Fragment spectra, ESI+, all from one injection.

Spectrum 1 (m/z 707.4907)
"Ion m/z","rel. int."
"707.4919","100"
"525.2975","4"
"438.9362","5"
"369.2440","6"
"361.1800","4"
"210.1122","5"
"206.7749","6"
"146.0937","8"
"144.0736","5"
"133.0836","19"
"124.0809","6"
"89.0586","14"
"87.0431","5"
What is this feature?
By mass alone: 89.0586 C4H9O2+, 87.0431 C4H7O2+. Often a marker: 89.0586 (polyethylene glycol unit); isomers are possible. No formula scored well. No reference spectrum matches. Elutes at 7.5 min.

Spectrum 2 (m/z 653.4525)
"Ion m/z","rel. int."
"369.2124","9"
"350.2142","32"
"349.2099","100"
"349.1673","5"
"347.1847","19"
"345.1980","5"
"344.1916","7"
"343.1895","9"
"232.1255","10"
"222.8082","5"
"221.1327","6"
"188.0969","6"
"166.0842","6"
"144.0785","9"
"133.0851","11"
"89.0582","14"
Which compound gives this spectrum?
By mass alone: 89.0582 C4H9O2+. No formula scored well. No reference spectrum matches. Elutes at 8.1 min.

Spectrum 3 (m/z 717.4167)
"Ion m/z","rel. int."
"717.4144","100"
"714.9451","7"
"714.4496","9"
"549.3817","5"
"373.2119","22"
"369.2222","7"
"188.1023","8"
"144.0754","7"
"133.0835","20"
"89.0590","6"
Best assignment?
By mass alone: 144.0754 C5H10N3O2+, 89.0590 C4H9O2+. Often a marker: 89.0590 (polyethylene glycol unit); isomers are possible. No formula scored well. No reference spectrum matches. Elutes at 7.9 min.

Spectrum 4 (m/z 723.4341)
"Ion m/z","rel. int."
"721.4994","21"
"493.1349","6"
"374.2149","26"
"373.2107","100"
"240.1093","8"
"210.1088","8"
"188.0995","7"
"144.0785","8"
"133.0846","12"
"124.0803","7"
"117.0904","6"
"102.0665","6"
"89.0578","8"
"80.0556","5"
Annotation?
By mass alone: 117.0904 C6H13O2+. No formula scored well. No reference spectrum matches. Elutes at 8.0 min.

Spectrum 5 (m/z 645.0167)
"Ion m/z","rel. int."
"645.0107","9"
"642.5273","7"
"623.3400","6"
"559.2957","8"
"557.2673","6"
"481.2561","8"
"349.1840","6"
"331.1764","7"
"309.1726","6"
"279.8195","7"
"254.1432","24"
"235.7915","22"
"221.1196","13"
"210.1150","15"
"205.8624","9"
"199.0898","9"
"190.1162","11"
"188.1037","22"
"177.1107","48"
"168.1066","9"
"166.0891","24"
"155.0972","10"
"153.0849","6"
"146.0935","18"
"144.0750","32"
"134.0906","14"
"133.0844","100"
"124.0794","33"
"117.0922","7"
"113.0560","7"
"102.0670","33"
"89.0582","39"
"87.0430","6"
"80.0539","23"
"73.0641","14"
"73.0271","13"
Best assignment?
By mass alone: 144.0750 C5H10N3O2+, 89.0582 C4H9O2+, 87.0430 C4H7O2+, 73.0641 C4H9O+, 73.0271 C3H5O2+. Often a marker: 89.0582 (polyethylene glycol unit); isomers are possible. No formula scored well. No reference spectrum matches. Elutes at 6.4 min.

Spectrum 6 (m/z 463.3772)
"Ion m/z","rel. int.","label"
"287.0226","3",""
"177.0848","4",""
"166.0941","13",""
"165.0894","100","C10H13O2+"
"137.0949","11","C9H13O+"
Which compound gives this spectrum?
C29H51O4+; most likely C29H50O4 as [M+H]+. No structure assigned. Likely class: Prenol lipids. Elutes at 7.5 min.
Possible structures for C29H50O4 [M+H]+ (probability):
9% Cc1c(C)c2c(c(C)c1O)CCC(C)(CCCC(C)CCCC(C)CCCC(C)(O)CO)O2 (in silico)
7% Cc1c(C)c2c(c(C)c1O)CCC(C)(CCCC(C)CC(O)CC(C)CCCC(C)(C)O)O2
4% Cc1c(C)c2c(c(C)c1O)CCC(C)(CCCC(C)CCCC(C)CCC(O)C(C)(C)O)O2 (in silico)
3% Cc1c(C)c2c(c(C)c1O)CCC(C)(CCCC(C)CCCC(C)(O)CCCC(C)(C)O)O2
77% something else

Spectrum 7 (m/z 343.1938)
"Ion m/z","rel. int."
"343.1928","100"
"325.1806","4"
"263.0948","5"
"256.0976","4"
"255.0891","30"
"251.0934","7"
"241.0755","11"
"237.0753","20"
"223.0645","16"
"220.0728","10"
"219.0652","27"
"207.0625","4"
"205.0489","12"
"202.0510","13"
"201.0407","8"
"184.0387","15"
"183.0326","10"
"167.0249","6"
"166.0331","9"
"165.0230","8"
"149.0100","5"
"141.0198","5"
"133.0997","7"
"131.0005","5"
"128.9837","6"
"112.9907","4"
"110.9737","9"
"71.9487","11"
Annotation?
Mass differences fit H2O to 325.1806. By mass alone: 133.0997 C10H13+. No formula scored well. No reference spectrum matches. Elutes at 8.0 min.

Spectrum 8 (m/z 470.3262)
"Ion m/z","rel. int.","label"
"470.3267","12","precursor"
"451.1565","5",""
"411.2500","6","C26H35O4+ loss of C3H9N"
"348.8732","5",""
"307.1171","6",""
"188.9141","7",""
"187.1111","6",""
"183.0616","10",""
"171.1169","9",""
"144.1001","28","C7H14NO2+"
"143.0802","7",""
"133.0984","7",""
"132.0870","6",""
"131.0856","10",""
"117.0682","15","C9H9+"
"107.0849","9","C8H11+"
"105.0695","11","C8H9+"
"95.0846","19","C7H11+"
"93.0694","11","C7H9+"
"91.0565","7",""
"86.0286","6",""
"85.0267","100","C4H5O2+"
"80.9466","8",""
"79.0540","8","C6H7+"
"67.0530","8","C5H7+"
What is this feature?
Tentatively the lipid CAR 22:7 (C29H43NO4, [M+H]+). Elutes at 6.6 min.

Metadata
Source: Homo sapiens
Mass spectrometer: maXis
Preparation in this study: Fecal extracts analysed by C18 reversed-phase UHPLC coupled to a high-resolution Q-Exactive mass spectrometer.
This injection: clinical group: Crohn's disease; material: feces
Dataset: IBD Severity Part 2 Human Samples
Tags: Human, IBD, Fecal, Serum
